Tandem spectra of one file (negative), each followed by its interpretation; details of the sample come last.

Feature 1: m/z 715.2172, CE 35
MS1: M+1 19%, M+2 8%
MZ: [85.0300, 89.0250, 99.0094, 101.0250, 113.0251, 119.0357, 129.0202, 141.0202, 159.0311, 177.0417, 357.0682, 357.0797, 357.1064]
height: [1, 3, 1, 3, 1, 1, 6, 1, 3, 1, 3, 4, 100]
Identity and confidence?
Ion formula C24H43O24-; adduct and structure open. This ion alone may not settle the call. Elutes at 9.1 min.

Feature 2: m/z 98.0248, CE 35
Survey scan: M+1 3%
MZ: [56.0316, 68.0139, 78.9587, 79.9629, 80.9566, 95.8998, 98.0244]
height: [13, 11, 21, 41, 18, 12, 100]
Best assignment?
Ion C4H4NO2-, likely [M-H]- of C4H5NO2; structure open. Elutes at 9.4 min.

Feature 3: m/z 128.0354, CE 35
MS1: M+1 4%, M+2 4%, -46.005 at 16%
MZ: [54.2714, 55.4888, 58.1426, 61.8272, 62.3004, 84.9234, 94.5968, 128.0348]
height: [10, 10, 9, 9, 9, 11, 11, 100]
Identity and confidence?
Ion formula C5H6NO3-; adduct and structure open. A better scan would help confirm this. Elutes at 9.4 min.

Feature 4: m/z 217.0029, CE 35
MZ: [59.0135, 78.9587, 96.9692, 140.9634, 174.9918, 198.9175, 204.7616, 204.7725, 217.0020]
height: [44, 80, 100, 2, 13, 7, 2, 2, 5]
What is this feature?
Fragments with one fitting formula: 59.0135 C2H3O2-. Candidate ion formulas, none certain: C4H11O6P2- 0.27. The spectrum may be mixed. Elutes at 9.6 min.

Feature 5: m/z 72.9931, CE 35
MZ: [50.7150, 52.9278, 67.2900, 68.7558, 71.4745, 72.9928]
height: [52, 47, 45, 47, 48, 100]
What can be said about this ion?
Ion formula C2HO3-; adduct and structure open. This ion alone may not settle the call. The spectrum may be mixed. Elutes at 9.7 min.

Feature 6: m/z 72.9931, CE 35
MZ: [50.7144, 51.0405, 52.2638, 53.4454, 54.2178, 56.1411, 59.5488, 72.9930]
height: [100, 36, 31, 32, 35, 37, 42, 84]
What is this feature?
Ion formula C2HO3-; adduct and structure open. Possibly formed in the source. Some main peaks are unassigned, so the spectrum may be mixed. The spectrum may be mixed. Elutes at 9.8 min.

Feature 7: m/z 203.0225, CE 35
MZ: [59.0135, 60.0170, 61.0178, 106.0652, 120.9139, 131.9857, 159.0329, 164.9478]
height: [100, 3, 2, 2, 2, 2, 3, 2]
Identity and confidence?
Fragments with one fitting formula: 59.0135 C2H3O2-. Candidate ion formulas, none certain: C6H8N2O4P- 0.25; C7H8ClN2O3- 0.10. Elutes at 9.9 min.

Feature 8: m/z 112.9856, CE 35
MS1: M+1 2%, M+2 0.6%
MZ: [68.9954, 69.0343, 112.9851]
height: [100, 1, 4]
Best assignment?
Likely Trifluoroacetic acid, O=C(O)C(F)(F)F (C2HF3O2, [M-H]-). Likely class: Carboxylic acids and derivatives. A better scan would help confirm this. Elutes at 10.4 min.
Peak formulas, by exact mass: 68.9954: CF3-; 112.9851: C2F3O2- (precursor)
Candidates for C2HF3O2 [M-H]-, with the chance of each: Trifluoroacetic acid, O=C(O)C(F)(F)F, p=0.77; something else, p=0.23

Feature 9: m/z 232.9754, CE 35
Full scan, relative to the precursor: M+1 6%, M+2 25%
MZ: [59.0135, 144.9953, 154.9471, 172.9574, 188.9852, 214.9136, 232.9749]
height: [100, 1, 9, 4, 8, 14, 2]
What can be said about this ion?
Fragments with one fitting formula: 59.0135 C2H3O2-. Candidate ion formulas, none certain: C7H5O7S- 0.43. Elutes at 10.5 min.

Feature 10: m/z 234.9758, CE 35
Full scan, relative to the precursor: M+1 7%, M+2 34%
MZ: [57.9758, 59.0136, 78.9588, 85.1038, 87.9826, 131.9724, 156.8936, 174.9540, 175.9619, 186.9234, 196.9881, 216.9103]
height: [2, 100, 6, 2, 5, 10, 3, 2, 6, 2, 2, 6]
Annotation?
Fragments with one fitting formula: 59.0136 C2H3O2-. Candidate ion formulas, none certain: C6H4ClN2O6- 0.23. Elutes at 10.6 min.

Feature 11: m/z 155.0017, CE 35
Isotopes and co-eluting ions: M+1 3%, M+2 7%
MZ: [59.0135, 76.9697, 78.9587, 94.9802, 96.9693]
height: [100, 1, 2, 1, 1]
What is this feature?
Tentative composition C3H7O5S-. This spectrum alone may not be enough to confirm it. Elutes at 10.6 min.
Peak formulas, by exact mass: 59.0135: C2H3O2-
Candidates for C3H8O5S [M-H]-, with the chance of each: LLQ, O=S(=O)(O)CC(O)CO, p=0.45; 2,2-dihydroxypropane-1-sulfonic acid, CC(O)(O)CS(=O)(=O)O, p=0.03; something else, p=0.52

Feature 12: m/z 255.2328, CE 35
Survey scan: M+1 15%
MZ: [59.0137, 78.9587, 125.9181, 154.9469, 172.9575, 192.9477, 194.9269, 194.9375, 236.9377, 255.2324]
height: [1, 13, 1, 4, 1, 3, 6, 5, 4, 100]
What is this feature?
Ion formula C16H31O2-; adduct and structure open. Elutes at 10.6 min.

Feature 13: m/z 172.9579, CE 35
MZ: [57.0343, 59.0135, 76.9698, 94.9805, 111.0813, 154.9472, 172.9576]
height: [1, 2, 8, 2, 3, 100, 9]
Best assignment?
Likely inorganic or metal-containing ion. Elutes at 10.6 min.

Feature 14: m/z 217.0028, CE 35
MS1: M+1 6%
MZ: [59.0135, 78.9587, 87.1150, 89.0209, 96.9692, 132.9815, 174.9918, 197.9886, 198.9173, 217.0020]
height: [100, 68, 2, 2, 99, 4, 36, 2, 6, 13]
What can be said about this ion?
Losses from the precursor: C2H2O to 174.9918. Fragments with one fitting formula: 59.0135 C2H3O2-. Elutes at 10.6 min.

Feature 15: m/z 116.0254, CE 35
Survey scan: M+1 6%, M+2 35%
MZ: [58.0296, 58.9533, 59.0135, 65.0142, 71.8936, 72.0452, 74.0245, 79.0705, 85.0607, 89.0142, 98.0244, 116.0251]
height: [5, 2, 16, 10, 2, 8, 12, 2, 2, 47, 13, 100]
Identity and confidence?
Ion C6H2N3-, likely [M-H]- of C6H3N3; structure open. Elutes at 10.6 min.

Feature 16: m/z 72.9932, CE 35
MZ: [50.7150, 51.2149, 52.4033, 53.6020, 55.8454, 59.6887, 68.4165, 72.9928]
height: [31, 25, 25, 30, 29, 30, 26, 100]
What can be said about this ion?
Ion formula C2HO3-; adduct and structure open. Possibly formed in the source. The spectrum may be mixed. Elutes at 10.7 min.

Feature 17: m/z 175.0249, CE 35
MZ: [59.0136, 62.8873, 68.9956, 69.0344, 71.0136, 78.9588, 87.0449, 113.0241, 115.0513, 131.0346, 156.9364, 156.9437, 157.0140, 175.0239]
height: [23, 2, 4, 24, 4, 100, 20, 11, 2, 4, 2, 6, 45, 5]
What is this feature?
Ion formula C6H7O6-; adduct and structure open. Likely class: Carboxylic acids and derivatives. The spectrum may be mixed. Elutes at 10.8 min.
Peak formulas, by exact mass: 59.0136: C2H3O2-; 69.0344: C4H5O-; 87.0449: C4H7O2-; 113.0241: C5H5O3-; 157.0140: C6H5O5-; 175.0239: C6H7O6- (precursor)

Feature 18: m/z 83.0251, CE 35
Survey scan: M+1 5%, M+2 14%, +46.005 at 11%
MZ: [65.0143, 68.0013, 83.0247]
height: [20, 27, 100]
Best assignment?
Ion C3H3N2O-, likely [M-H]- of C3H4N2O; structure open. Elutes at 10.8 min.
Peak formulas, by exact mass: 65.0143: C3HN2-; 68.0013: C2N2O-•; 83.0247: C3H3N2O- (precursor)

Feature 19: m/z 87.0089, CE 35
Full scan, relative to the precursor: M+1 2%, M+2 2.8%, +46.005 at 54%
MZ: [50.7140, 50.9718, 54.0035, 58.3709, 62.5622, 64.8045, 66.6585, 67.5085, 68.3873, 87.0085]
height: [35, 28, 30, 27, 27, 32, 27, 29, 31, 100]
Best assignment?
Ion formula C3H3O3-; adduct and structure open. A better scan would help confirm this. Some main peaks are unassigned, so the spectrum may be mixed. Elutes at 11.0 min.

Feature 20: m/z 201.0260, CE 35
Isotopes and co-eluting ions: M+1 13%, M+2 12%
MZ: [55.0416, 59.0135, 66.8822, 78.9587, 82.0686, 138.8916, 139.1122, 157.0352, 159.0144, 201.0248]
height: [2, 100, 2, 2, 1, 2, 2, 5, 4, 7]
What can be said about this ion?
Fragments with one fitting formula: 59.0135 C2H3O2-. Candidate ion formulas, none certain: C5H5N4O5- 0.47. Elutes at 11.1 min.

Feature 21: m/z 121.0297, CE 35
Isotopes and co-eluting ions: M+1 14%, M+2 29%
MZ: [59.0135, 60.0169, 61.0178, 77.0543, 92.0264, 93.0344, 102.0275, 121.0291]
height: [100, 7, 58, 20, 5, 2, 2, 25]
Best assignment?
Ion C7H5O2-, likely [M-H]- of C7H6O2; structure open. Elutes at 11.1 min.

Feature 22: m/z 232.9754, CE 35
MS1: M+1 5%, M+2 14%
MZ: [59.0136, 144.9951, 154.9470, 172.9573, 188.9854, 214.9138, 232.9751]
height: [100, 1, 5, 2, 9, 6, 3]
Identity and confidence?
Fragments with one fitting formula: 59.0136 C2H3O2-. Candidate ion formulas, none certain: C7H5O7S- 0.48. Elutes at 11.5 min.

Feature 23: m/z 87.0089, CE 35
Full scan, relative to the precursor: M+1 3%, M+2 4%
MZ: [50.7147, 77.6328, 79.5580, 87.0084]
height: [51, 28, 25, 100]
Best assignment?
Ion formula C3H3O3-; adduct and structure open. A better scan would help confirm this. Elutes at 11.5 min.

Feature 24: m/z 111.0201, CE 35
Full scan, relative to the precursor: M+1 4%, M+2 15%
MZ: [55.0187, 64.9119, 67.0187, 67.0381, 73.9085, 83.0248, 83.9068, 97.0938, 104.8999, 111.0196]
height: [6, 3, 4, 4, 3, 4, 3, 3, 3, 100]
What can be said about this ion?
Ion formula C4H3N2O2-; adduct and structure open. Elutes at 11.6 min.

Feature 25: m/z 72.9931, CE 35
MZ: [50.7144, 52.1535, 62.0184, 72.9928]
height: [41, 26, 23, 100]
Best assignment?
Tentative composition C2HO3-. This ion alone may not settle the call. The spectrum may be mixed. Elutes at 11.6 min.

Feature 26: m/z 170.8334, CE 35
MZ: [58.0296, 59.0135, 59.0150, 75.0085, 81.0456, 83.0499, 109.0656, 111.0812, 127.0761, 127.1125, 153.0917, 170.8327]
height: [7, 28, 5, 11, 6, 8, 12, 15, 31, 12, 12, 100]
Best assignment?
No annotation. The spectrum may be mixed. Elutes at 11.7 min.

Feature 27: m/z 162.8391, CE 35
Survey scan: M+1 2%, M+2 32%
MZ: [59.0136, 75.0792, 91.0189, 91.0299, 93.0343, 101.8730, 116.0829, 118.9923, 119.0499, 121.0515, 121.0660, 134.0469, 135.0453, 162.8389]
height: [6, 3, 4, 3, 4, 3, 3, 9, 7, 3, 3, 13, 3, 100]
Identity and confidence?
No annotation. Elutes at 12.0 min.

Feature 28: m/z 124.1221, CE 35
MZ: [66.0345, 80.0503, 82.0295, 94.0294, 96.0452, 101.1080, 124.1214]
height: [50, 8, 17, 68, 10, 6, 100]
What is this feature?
No annotation. The spectrum may be mixed. Elutes at 12.1 min.

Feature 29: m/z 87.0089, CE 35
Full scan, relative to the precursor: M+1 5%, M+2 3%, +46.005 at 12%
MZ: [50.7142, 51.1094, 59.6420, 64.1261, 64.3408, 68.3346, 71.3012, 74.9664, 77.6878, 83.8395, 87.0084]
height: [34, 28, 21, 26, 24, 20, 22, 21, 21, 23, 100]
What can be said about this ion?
Ion formula C3H3O3-; adduct and structure open. A better scan would help confirm this. Some main peaks are unassigned, so the spectrum may be mixed. Elutes at 12.2 min.

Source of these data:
Sample origin: Homo sapiens
Acquired on: Thermo Orbitrap Fusion Lumos Tribrid
Material: pre-infusion CD19 CAR-T cells
Clinical group: leukemia
Method: HILIC negative mode
Sample: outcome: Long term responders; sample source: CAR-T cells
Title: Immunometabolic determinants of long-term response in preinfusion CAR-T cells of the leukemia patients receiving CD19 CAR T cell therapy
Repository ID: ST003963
